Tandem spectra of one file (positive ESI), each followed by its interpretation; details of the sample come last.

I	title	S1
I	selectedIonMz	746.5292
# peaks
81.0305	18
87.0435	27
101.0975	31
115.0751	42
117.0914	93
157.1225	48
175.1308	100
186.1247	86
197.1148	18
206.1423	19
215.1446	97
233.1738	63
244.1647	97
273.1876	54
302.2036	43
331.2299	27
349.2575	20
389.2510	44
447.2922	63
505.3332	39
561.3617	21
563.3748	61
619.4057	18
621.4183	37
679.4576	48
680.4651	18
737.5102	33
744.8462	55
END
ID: By mass alone: 157.1225 C9H17O2+, 117.0914 C6H13O2+, 115.0751 C6H11O2+, 87.0435 C4H7O2+. Eluted at 504 s.

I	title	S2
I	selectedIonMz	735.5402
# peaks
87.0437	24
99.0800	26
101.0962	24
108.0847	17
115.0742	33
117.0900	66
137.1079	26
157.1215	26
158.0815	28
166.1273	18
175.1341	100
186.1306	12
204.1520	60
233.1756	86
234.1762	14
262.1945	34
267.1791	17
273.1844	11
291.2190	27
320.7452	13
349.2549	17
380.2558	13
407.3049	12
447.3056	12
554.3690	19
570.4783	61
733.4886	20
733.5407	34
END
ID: By mass alone: 158.0815 C7H12NO3+, 101.0962 C6H13O+, 99.0800 C6H11O+, 87.0437 C4H7O2+. Eluted at 504 s.

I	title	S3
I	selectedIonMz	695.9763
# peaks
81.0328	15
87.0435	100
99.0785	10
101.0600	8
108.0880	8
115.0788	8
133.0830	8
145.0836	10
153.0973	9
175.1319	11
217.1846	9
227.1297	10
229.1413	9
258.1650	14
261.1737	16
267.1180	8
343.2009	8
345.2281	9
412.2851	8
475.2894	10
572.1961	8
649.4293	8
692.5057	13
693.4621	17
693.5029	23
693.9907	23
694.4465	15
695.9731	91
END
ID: By mass alone: 101.0600 C5H9O2+, 87.0435 C4H7O2+. Eluted at 506 s.

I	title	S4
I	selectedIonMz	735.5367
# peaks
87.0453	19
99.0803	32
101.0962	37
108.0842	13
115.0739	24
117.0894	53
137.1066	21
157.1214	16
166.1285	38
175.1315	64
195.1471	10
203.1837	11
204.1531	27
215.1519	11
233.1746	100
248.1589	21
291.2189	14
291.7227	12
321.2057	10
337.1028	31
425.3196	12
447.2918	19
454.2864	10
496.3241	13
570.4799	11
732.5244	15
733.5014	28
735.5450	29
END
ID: By mass alone: 137.1066 C8H13N2+, 101.0962 C6H13O+, 99.0803 C6H11O+. Eluted at 506 s.

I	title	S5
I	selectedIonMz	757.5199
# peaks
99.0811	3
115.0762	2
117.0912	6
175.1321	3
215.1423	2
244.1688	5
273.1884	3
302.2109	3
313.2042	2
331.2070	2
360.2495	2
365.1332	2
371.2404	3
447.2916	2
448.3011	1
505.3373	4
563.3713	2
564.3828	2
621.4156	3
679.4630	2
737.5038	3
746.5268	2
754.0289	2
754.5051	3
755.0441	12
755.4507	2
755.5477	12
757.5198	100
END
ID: Tentative composition C41H75NO9P+. What was isolated is the M+1 isotope of that ion. Eluted at 507 s.

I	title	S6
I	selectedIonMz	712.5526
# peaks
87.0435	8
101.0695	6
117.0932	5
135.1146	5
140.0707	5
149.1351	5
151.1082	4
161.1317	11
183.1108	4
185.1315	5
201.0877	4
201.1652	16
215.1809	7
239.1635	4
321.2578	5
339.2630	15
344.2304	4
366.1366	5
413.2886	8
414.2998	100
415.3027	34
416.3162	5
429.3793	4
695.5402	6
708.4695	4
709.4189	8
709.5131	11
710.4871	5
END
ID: Tentatively CCCCCC=CCC=CCCCCCCCC(=O)OC1CCC2(C)C(CCC3C2CC(O)C2(C)C(C(C)CCC(=O)NCC(=O)O)CCC32)C1 or a related isomer (C44H73NO6, [M+H]+). Class: Steroids and steroid derivatives. This scan alone may not settle the call. Eluted at 507 s.
Candidates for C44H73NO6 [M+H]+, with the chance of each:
54% CCCCCC=CCC=CCCCCCCCC(=O)OC1CCC2(C)C(CCC3C2CC(O)C2(C)C(C(C)CCC(=O)NCC(=O)O)CCC32)C1
46% something else
Peaks:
416.3162: C26H42NO3+
414.2998: C26H40NO3+
413.2886: C23H41O6+
321.2578: C24H33+
239.1635: C14H23O3+
185.1315: C14H17+
161.1317: C12H17+
140.0707: C7H10NO2+
87.0435: C4H7O2+

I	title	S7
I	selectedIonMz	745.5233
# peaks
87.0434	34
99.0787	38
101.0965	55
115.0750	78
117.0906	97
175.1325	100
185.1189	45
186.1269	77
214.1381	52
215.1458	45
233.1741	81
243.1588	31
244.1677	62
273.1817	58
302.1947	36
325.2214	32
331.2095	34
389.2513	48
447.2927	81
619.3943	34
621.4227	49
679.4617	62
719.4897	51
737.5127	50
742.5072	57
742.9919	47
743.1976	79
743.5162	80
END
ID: By mass alone: 117.0906 C6H13O2+, 115.0750 C6H11O2+, 101.0965 C6H13O+, 87.0434 C4H7O2+. Eluted at 508 s.

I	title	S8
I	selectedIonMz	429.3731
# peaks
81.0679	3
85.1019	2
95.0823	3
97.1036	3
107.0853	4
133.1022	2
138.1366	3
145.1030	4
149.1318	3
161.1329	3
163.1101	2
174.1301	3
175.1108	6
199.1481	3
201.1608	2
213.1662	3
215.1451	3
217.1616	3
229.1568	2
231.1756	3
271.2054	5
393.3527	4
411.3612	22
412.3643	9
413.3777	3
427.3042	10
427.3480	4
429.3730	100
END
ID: Composition C29H49O2+; not identified further. Eluted at 508 s.

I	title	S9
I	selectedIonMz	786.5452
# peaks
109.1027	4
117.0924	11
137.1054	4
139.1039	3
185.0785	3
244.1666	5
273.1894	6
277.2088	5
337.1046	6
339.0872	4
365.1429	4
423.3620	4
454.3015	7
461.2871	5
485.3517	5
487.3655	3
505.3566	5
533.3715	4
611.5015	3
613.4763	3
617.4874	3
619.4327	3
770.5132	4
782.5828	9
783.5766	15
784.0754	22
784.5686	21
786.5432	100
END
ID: Tentative composition C46H77NO7P+. This scan alone may not settle the call. Eluted at 509 s.

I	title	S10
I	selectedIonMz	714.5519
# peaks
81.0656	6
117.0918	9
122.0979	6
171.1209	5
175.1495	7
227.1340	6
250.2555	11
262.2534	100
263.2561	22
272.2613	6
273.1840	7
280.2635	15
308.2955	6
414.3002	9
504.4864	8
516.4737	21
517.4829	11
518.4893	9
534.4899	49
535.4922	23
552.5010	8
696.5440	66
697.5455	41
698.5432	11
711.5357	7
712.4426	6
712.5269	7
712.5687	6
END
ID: Tentatively the lipid HexCer 34:2;O3 (C40H75NO9, [M+H]+). This scan alone may not settle the call. Eluted at 510 s.
Peaks:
697.5455: C40H75NO8+•
517.4829: C31H65O5+
308.2955: C20H38NO+
280.2635: C18H34NO+
273.1840: C18H25O2+
262.2534: C18H32N+
117.0918: C6H13O2+

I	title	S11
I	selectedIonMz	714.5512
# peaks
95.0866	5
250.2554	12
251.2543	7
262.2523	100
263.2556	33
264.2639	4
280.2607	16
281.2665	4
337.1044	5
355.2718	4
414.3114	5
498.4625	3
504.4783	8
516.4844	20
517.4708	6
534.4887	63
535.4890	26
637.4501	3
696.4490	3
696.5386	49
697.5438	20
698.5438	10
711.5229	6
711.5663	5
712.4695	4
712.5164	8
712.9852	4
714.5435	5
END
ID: Ion C40H76NO9+, likely [M+H]+ of C40H75NO9; structure open. Class: Sphingolipids. This scan alone may not settle the call. Eluted at 510 s.
Peaks:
714.5435: C40H76NO9+ precursor
696.5386: C40H74NO8+ loss of H2O
534.4887: C34H64NO3+
504.4783: C33H62NO2+
262.2523: C18H32N+

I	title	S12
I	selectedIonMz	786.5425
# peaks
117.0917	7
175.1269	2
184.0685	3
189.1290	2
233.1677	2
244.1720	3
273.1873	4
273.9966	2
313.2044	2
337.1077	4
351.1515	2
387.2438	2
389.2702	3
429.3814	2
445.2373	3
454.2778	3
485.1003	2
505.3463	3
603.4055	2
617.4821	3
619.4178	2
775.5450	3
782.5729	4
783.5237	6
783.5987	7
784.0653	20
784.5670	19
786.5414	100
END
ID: Tentative composition C46H77NO7P+. Eluted at 510 s.

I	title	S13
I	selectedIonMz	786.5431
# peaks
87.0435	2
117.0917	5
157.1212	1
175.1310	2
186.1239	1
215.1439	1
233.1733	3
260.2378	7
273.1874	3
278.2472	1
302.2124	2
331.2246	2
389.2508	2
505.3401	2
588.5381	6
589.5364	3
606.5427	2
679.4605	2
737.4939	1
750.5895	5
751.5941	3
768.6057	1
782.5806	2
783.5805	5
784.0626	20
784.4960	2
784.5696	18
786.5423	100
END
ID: Tentative composition C46H77NO7P+. This scan alone may not settle the call. Eluted at 512 s.

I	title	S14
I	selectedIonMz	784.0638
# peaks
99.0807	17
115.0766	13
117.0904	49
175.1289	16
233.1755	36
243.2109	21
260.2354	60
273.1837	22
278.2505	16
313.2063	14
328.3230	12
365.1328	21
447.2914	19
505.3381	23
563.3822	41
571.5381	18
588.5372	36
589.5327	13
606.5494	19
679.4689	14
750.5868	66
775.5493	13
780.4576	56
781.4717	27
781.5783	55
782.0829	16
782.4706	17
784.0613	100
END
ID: By mass alone: 99.0807 C6H11O+. Eluted at 512 s.

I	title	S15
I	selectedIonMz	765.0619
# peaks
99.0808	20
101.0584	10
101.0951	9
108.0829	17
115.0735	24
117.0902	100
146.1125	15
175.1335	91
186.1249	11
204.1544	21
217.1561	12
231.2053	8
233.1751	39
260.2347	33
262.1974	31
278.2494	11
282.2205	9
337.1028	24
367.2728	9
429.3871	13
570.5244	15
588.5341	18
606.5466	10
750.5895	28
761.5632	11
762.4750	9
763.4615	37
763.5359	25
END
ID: By mass alone: 99.0808 C6H11O+. Eluted at 512 s.

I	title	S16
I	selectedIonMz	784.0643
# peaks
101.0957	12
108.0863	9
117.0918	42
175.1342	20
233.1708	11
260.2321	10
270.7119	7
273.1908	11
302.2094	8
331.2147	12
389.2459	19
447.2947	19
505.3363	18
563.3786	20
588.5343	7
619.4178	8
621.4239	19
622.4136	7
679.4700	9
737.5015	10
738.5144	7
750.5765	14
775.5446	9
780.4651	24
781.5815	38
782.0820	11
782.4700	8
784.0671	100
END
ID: By mass alone: 101.0957 C6H13O+. Eluted at 514 s.

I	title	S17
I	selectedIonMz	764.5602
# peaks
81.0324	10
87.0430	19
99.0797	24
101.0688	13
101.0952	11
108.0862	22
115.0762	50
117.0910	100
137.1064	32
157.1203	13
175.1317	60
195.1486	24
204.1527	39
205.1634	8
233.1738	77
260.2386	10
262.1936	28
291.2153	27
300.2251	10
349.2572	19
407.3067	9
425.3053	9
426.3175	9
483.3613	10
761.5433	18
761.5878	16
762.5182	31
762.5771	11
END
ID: Tentatively the lipid PC 36:4 (C44H80NO8P, [M+H-H2O]+). This scan alone may not settle the call. Eluted at 514 s.
Peaks:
425.3053: C28H41O3+
233.1738: C12H25O4+
175.1317: C9H19O3+
117.0910: C6H13O2+
115.0762: C6H11O2+
101.0952: C6H13O+
99.0797: C6H11O+
87.0430: C4H7O2+
81.0324: C5H5O+

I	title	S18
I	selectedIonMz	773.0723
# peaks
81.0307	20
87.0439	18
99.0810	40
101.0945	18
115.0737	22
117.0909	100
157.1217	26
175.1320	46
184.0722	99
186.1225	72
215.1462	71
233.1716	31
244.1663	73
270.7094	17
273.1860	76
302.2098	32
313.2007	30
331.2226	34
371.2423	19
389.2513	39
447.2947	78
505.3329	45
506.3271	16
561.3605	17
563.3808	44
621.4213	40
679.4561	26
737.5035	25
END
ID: By mass alone: 117.0909 C6H13O2+, 87.0439 C4H7O2+. Eluted at 515 s.

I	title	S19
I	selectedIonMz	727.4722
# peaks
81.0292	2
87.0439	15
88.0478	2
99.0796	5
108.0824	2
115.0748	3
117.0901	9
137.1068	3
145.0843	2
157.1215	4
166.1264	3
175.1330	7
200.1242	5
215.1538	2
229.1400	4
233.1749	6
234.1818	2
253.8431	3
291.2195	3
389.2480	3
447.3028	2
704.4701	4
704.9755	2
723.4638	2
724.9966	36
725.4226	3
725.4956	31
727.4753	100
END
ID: By mass alone: 137.1068 C8H13N2+, 87.0439 C4H7O2+. Eluted at 515 s.

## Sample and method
Organism: Homo sapiens
Acquired on: maXis
Material: feces
Project: Danone fermentation study
Keywords: fecal, fermentation, fermented foods
MassIVE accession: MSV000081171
